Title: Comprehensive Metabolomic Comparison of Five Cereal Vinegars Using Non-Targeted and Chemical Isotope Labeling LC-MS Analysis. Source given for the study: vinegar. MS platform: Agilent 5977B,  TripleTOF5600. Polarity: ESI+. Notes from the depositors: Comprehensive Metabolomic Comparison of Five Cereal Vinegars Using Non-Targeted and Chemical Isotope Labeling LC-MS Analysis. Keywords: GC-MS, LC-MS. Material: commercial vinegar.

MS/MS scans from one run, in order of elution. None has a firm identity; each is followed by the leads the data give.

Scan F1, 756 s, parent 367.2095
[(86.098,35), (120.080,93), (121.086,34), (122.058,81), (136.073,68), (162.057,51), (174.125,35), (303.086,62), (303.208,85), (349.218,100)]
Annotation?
No confident formula. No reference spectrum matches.

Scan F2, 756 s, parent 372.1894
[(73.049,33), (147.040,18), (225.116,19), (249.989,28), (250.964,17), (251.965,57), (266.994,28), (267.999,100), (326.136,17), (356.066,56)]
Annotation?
The ion is C18H27N3NaO4+. Another ion of the same compound would help confirm this. Much of the strong signal is not assigned to this ion.

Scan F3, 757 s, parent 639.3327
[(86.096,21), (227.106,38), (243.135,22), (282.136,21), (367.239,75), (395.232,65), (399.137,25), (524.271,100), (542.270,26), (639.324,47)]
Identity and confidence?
Fragments with one fitting formula: 86.096 C5H12N+. Possible markers: 86.096 (leucine or isoleucine immonium). No confident formula. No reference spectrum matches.

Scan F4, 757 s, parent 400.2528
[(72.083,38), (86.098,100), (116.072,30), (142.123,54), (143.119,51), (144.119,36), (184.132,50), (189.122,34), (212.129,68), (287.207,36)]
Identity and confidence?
Fragments with one fitting formula: 143.119 C7H15N2O+, 142.123 C8H16NO+, 116.072 C5H10NO2+. No confident formula. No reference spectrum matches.

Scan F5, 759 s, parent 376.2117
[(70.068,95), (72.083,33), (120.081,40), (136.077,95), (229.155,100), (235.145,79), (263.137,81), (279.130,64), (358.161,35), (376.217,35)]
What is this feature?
Fragments with one fitting formula: 136.077 C8H10NO+, 120.081 C8H10N+. Possible markers: 136.077 (tyrosine immonium), 120.081 (phenylalanine immonium). No confident formula. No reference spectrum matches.

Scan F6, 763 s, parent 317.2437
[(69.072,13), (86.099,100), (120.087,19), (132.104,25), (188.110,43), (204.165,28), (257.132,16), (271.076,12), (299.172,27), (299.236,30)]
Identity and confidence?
Neutral losses: H2O to 299.236. No confident formula. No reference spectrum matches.

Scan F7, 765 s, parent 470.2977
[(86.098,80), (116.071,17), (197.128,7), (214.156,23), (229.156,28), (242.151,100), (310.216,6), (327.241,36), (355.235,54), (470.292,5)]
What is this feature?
Ion C22H40N5O6+, likely [M+H]+ of C22H39N5O6; structure open.
Peak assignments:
  116.071 C5H10NO2+
  197.128 C10H17N2O2+
  229.156 C11H21N2O3+
  242.151 C11H20N3O3+
  327.241 C16H31N4O3+
  355.235 C17H31N4O4+

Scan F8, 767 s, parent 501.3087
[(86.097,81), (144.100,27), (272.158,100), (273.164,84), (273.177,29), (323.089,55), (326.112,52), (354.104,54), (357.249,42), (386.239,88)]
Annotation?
Fragments with one fitting formula: 86.097 C5H12N+. Possible markers: 86.097 (leucine or isoleucine immonium). No confident formula. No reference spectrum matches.

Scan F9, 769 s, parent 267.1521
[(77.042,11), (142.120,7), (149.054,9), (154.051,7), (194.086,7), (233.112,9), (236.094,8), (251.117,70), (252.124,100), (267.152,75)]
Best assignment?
No confident formula. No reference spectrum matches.

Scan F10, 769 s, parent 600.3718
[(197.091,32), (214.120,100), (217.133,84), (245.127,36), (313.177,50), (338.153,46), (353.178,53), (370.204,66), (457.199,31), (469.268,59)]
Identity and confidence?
No confident formula. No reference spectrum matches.

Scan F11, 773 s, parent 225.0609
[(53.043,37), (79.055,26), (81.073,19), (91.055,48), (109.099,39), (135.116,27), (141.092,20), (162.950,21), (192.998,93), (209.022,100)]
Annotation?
Fragments with one fitting formula: 91.055 C7H7+, 79.055 C6H7+. Possible markers: 91.055 (benzyl or tropylium). No confident formula. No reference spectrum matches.

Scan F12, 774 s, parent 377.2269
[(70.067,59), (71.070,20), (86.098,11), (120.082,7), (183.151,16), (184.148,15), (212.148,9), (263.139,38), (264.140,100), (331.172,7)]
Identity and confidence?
Tentative composition C17H33N2O7+. This spectrum alone may not be enough to confirm it. Much of the strong signal is not assigned to this ion.

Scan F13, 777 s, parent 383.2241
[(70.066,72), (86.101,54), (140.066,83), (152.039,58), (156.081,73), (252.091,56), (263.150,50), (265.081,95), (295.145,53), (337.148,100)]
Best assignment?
Fragments with one fitting formula: 156.081 C11H10N+, 70.066 C4H8N+. Possible markers: 70.066 (proline immonium). No confident formula. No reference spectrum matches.

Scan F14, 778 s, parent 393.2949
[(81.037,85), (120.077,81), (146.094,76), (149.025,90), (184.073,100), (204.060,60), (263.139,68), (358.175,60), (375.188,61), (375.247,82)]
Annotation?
No confident formula. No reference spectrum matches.

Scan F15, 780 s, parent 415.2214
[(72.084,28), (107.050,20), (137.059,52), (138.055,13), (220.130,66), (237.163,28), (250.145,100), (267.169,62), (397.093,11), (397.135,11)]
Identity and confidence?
Fragments with one fitting formula: 107.050 C7H7O+. Formula candidates: C23H31N2O5+ (score 0.29, explains 80%). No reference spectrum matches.

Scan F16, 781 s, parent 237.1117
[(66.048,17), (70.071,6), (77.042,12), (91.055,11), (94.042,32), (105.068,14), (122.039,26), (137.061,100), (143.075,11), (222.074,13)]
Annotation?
Tentative composition C13H17O4+. This spectrum alone may not be enough to confirm it.
Peak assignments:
  91.055 C7H7+
  94.042 C6H6O+•
  137.061 C8H9O2+

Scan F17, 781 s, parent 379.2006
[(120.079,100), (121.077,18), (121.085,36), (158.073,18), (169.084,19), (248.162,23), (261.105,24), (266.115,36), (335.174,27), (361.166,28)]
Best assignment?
Ion C23H27N2O3+, likely [M+H]+ of C23H26N2O3; structure open.
Peak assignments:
  121.077 C7H9N2+
  158.073 C11H10O+•
  335.174 C21H23N2O2+
  361.166 C23H23NO3+•

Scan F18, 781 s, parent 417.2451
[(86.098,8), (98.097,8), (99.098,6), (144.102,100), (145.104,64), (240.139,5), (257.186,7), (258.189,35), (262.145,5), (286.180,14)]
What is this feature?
Fragments with one fitting formula: 98.097 C6H12N+, 86.098 C5H12N+. No confident formula. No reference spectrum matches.

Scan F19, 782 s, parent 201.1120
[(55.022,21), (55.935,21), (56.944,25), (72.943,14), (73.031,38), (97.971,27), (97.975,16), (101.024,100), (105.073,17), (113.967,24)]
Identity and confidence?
Tentative composition C10H17O4+. Much of the strong signal is not assigned to this ion.

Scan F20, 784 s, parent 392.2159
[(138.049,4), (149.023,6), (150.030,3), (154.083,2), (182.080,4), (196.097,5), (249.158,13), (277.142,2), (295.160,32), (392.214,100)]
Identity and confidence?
Ion C18H31N3NaO5+, likely [M+Na]+ of C18H31N3O5; structure open.

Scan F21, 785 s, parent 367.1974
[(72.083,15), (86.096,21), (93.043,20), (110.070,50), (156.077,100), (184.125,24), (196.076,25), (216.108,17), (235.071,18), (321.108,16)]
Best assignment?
Fragments with one fitting formula: 86.096 C5H12N+. Possible markers: 86.096 (leucine or isoleucine immonium). No confident formula. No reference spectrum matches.

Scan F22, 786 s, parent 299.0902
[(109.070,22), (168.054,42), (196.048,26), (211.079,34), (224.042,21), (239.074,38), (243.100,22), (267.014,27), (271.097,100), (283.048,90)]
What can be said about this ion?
Tentative composition C17H15O5+. Much of the strong signal is not assigned to this ion.

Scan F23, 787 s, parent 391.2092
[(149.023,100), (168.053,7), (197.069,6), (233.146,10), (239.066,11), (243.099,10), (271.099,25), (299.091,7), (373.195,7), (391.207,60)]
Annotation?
Ion C20H32NaO6+, likely [M+Na]+ of C20H32O6; structure open.
Candidates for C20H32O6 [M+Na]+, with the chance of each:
  Rhomotoxin, CC1(O)CC23CC(O)C4(O)C(C5OC5C4(C)C)C(C)(O)C2CCC1C3O, p=13%
  none of these, p=87%
Peak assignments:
  149.023 C8H5O3+
  243.099 C13H16NaO3+
  391.207 C20H32NaO6+ (precursor)

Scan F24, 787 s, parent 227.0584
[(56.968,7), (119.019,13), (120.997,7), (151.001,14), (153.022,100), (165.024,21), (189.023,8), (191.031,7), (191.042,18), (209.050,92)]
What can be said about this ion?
Reads as calcium adduct ion (CaC9H15O4+).

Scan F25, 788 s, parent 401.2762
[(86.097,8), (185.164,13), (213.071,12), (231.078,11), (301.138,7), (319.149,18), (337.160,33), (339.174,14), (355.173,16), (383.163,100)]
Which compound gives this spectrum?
Fragments with one fitting formula: 86.097 C5H12N+. No confident formula. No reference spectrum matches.

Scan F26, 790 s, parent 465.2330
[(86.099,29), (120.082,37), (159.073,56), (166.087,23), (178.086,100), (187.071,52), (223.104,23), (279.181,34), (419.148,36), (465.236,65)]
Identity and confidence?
Tentative composition C22H33N4O7+.
Peak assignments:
  120.082 C8H10N+
  166.087 C9H12NO2+
  178.086 C10H12NO2+
  187.071 C7H11N2O4+
  223.104 C6H15N4O5+
  465.236 C22H33N4O7+ (precursor)

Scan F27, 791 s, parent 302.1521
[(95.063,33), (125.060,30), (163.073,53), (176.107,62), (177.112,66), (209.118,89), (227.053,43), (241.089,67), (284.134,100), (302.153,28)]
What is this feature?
Tentative composition C21H20NO+. Another ion of the same compound would help confirm this. Much of the strong signal is not assigned to this ion.

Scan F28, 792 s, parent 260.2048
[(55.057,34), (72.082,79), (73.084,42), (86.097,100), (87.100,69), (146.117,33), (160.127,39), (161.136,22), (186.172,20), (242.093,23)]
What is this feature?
The ion is C13H27N2O3+. The selected precursor is its M+1 isotope peak.

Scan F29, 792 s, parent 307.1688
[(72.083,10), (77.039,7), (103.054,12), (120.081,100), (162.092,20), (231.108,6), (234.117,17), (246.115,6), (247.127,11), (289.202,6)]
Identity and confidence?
Fragments with one fitting formula: 120.081 C8H10N+, 103.054 C8H7+, 77.039 C6H5+. Possible markers: 120.081 (phenylalanine immonium). No confident formula. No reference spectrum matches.

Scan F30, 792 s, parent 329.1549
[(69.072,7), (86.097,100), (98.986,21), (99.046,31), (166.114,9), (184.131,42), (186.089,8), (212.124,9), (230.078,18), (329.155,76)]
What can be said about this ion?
Fragments with one fitting formula: 86.097 C5H12N+. Possible markers: 86.097 (leucine or isoleucine immonium). No confident formula. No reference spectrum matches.

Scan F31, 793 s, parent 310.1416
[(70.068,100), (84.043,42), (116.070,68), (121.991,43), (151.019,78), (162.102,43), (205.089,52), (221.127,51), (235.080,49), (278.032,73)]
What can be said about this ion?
Fragments with one fitting formula: 162.102 C9H12N3+, 116.070 C5H10NO2+. No confident formula. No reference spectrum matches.

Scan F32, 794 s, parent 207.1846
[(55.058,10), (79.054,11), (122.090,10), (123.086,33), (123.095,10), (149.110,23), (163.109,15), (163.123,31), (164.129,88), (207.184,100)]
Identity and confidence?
Fragments with one fitting formula: 163.123 C10H15N2+, 79.054 C6H7+. No confident formula. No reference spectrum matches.

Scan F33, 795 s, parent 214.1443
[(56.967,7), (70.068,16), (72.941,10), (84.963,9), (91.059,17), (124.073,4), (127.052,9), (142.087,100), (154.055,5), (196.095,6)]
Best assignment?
Tentative composition C11H20NO3+.
Peak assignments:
  142.087 C7H12NO2+

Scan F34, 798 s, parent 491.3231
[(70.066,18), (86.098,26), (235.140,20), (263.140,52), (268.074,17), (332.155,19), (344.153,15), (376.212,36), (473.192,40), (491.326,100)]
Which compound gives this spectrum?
Fragments with one fitting formula: 86.098 C5H12N+. Possible markers: 86.098 (leucine or isoleucine immonium). No confident formula. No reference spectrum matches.
